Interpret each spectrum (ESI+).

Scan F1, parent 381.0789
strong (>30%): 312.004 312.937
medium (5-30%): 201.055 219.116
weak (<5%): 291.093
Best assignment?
Reads as inorganic or metal-containing ion. This scan alone may not settle the call. Estimated probability 0.78. Eluted at 6.7 min. Energy setting: 35.

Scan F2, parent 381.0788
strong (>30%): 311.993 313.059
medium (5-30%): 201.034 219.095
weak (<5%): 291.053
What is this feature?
Reads as inorganic or metal-containing ion. This scan alone may not settle the call. Estimated probability 0.78. Eluted at 6.7 min. Energy setting: 35.

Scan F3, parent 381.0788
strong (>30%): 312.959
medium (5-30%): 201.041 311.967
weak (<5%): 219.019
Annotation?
Reads as inorganic or metal-containing ion. Estimated probability 0.65. Eluted at 6.7 min. Energy setting: 35.

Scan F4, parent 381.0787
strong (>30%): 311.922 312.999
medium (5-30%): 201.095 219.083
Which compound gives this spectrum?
Reads as inorganic or metal-containing ion. This scan alone may not settle the call. Estimated probability 0.78. Eluted at 6.8 min. Energy setting: 35.

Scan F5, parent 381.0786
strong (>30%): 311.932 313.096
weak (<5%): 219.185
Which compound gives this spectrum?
Reads as inorganic or metal-containing ion. This scan alone may not settle the call. Estimated probability 0.78. Eluted at 6.8 min. Energy setting: 35.

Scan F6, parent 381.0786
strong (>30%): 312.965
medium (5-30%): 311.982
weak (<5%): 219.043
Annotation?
Reads as inorganic or metal-containing ion. Estimated probability 0.80. Eluted at 6.8 min. Energy setting: 35.

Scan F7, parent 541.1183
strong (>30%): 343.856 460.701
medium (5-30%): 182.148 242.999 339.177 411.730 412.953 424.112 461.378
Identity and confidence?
Reads as inorganic or metal-containing ion. Estimated probability 0.65. Eluted at 6.9 min. Energy setting: 35.

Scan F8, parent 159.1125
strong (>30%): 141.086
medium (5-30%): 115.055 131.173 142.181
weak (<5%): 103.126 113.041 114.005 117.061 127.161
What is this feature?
Composition C7H15N2O2+; not identified further. This scan alone may not settle the call. Much of the strong signal is not assigned to this ion. Eluted at 7.0 min. Energy setting: 35.

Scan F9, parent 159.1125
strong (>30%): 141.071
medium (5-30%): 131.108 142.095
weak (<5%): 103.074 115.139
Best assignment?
Composition C7H15N2O2+; not identified further. This scan alone may not settle the call. Much of the strong signal is not assigned to this ion. Eluted at 7.1 min. Energy setting: 35.

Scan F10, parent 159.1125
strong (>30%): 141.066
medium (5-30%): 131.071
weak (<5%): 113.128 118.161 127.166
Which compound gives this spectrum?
Composition C7H15N2O2+; not identified further. This scan alone may not settle the call. Much of the strong signal is not assigned to this ion. Eluted at 7.1 min. Energy setting: 35.

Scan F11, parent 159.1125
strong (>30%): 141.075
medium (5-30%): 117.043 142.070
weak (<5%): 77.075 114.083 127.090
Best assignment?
Composition C7H15N2O2+; not identified further. This scan alone may not settle the call. Much of the strong signal is not assigned to this ion. Eluted at 7.1 min. Energy setting: 35.

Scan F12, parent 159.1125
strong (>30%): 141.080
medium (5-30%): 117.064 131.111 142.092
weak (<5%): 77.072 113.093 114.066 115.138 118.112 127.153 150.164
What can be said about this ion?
C7H15N2O2+; most likely C7H14N2O2 as [M+H]+. No structure assigned. This scan alone may not settle the call. Estimated probability 0.86. Eluted at 7.2 min. Energy setting: 35.
Peak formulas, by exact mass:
  117.064 = C4H9N2O2+ (loss of C3H6)

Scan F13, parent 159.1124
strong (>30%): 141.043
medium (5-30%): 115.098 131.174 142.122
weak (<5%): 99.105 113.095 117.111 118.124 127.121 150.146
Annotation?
Composition C7H15N2O2+; not identified further. This scan alone may not settle the call. Much of the strong signal is not assigned to this ion. Eluted at 7.2 min. Energy setting: 35.

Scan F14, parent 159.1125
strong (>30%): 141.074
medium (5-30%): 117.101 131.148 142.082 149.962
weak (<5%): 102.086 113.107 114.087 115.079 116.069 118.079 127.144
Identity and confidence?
Composition C7H15N2O2+; not identified further. This scan alone may not settle the call. Much of the strong signal is not assigned to this ion. Eluted at 7.3 min. Energy setting: 35.

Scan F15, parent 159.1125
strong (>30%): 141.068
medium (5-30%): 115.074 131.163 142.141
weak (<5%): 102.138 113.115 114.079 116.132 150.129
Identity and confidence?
Composition C7H15N2O2+; not identified further. This scan alone may not settle the call. Much of the strong signal is not assigned to this ion. Eluted at 7.3 min. Energy setting: 35.

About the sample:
Species named by the depositors: Brassica oleracea var. capitata
MS platform: LTQ-FT (Thermo Fisher Scientific)
Sample metadata: tissue: leaf; cultivar: YR Tenkuu; organism: Brassica oleracea var. capitata
Data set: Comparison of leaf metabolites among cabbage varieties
